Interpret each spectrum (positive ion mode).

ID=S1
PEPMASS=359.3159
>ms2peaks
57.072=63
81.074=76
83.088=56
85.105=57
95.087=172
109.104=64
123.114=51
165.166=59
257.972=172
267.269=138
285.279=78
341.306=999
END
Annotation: Neutral losses: H2O to 341.306. Ranked ion formulas (unconfirmed): C21H43O4+ 0.86. The first would be C21H42O4 as [M+H]+. Assuming C21H43O4+: fragment formulas: 341.306 C21H41O3+, 285.279 C18H37O2+, 267.269 C18H35O+. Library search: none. It comes off at 220 s.

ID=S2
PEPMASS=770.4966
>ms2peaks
59.064=5
184.074=23 <C5H15NO4P+>
221.116=7
315.213=41 <C24H27+>
389.238=50 <C26H31NO2+•>
407.241=51
407.315=9 <C25H43O4+>
453.232=10
469.181=37
495.365=10
552.360=5
585.446=6 <C37H62O3P+>
611.464=34
629.480=112 <C39H65O6+>
712.454=25 <C38H67NO9P+>
734.464=25
735.502=6
740.311=6
752.484=113 <C41H71NO9P+>
752.523=106
753.526=32
753.538=19
767.998=26
770.502=999 <C41H73NO10P+ precursor>
END
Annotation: Best ion formula, uncertain: C41H73NO10P+. Confidence 0.56. It comes off at 221 s.

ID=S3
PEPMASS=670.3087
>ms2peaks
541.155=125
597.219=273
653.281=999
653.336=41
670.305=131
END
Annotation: Ranked ion formulas (unconfirmed): C32H48NO14+ 0.19. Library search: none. It comes off at 223 s.

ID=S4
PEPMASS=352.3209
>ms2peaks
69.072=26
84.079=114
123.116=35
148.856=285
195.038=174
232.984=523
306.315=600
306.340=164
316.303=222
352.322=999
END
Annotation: Best ion formula, uncertain: C22H42NO2+. It comes off at 224 s.

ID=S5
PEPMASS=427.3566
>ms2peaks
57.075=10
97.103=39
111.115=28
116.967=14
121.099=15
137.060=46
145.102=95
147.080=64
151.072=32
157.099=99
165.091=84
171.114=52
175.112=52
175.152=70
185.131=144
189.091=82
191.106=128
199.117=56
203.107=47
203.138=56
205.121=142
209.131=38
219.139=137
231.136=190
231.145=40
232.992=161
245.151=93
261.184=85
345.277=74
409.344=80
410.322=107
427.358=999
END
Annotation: Best ion formula, uncertain: C29H47O2+. It comes off at 225 s.

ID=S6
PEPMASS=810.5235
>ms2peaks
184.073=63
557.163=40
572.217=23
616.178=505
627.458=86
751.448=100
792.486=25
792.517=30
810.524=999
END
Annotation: Best ion formula, uncertain: C42H78NNaO10P+. This ion alone may not settle the call. It comes off at 226 s.

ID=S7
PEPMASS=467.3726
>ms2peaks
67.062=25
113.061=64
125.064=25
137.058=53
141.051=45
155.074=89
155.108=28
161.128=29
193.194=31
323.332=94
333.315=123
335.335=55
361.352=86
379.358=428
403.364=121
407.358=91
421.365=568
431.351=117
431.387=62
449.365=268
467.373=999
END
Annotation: Ion formula C28H51O5+; adduct and structure open. A better scan would help confirm this. It comes off at 230 s.

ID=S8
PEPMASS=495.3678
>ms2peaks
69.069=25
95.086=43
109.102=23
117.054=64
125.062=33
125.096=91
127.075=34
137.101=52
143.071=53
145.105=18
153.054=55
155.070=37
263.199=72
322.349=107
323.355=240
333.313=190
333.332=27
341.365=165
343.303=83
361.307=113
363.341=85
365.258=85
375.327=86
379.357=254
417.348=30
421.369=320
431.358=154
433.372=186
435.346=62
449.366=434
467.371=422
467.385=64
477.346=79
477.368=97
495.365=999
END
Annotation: Neutral losses: CH2O2 to 449.366, C2H2O3 to 421.369. Small ions: 143.071 C7H11O3+, 117.054 C5H9O3+, 109.102 C8H13+, 95.086 C7H11+, 69.069 C5H9+. No confident formula. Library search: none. It comes off at 230 s.

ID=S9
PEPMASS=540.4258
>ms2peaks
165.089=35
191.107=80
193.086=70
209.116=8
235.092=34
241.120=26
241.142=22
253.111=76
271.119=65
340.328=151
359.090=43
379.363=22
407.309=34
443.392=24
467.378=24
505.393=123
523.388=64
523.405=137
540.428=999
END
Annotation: Best ion formula, uncertain: C31H58NO6+. A better scan would help confirm this. It comes off at 231 s.

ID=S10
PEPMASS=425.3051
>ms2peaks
81.072=144
93.070=62 <C7H9+>
95.086=96 <C7H11+>
107.083=54
109.103=64
117.068=31
121.102=93 <C9H13+>
123.117=49 <C9H15+>
133.099=42
135.119=127
137.133=60 <C10H17+>
141.051=36
149.132=65 <C11H17+>
151.076=37 <C9H11O2+>
159.119=41
163.150=34
165.056=31 <C9H9O3+>
167.070=452 <C9H11O3+>
178.061=40
179.067=54
181.088=38
203.114=52
205.084=58
205.119=46
205.196=43 <C15H25+>
207.102=120 <C12H15O3+>
215.108=87 <C14H15O2+>
221.118=63 <C13H17O3+>
233.117=64 <C14H17O3+>
245.235=38
259.240=45
259.255=39
275.167=67
343.228=45 <C22H31O3+>
369.239=62
425.303=999 <C28H41O3+ precursor>
END
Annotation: C28H41O3+; most likely C28H40O3 as [M+H]+. No structure assigned. Confidence 0.79. It comes off at 232 s.
Possible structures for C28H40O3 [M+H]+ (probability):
CCCCCCCc1ccc(-c2ccc(C(=O)OC(C)(C)CCC(C)(C)O)cc2)cc1 (0.16)
something else (0.84)

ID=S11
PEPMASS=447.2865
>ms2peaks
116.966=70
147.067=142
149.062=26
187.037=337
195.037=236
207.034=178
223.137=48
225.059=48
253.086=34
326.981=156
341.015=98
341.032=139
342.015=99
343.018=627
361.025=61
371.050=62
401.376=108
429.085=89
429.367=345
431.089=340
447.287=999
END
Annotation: Ion formula C28H40NaO3+; adduct and structure open. This ion alone may not settle the call. Much of the strong signal is not assigned to this ion. It comes off at 232 s.

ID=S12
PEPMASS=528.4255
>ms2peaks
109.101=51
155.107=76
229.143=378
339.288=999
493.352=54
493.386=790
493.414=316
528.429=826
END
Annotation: Small ions: 155.107 C9H15O2+, 109.101 C8H13+. No confident formula. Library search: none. It comes off at 233 s.

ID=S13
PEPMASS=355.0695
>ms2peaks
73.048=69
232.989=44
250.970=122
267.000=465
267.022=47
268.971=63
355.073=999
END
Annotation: Reads as siloxane background ion. Confidence 0.95. It comes off at 234 s.

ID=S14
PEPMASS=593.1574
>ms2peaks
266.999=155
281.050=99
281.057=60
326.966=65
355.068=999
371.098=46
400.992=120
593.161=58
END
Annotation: Reads as siloxane background ion. Confidence 0.95. It comes off at 235 s.

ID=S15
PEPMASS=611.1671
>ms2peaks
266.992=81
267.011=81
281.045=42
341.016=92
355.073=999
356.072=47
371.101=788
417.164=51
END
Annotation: Reads as siloxane background ion. Confidence 0.95. It comes off at 235 s.

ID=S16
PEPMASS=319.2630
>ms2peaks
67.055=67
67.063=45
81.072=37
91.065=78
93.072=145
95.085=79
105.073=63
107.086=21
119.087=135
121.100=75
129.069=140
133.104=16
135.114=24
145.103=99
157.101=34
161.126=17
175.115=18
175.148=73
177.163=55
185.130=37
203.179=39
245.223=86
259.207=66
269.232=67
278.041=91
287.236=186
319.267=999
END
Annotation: Small ions: 119.087 C9H11+, 107.086 C8H11+, 95.085 C7H11+, 67.055 C5H7+. No confident formula. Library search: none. It comes off at 237 s.

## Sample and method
Source: Rattus norvegicus
Method: QTOF positive mode
Material: mammary gland fat pad
Study: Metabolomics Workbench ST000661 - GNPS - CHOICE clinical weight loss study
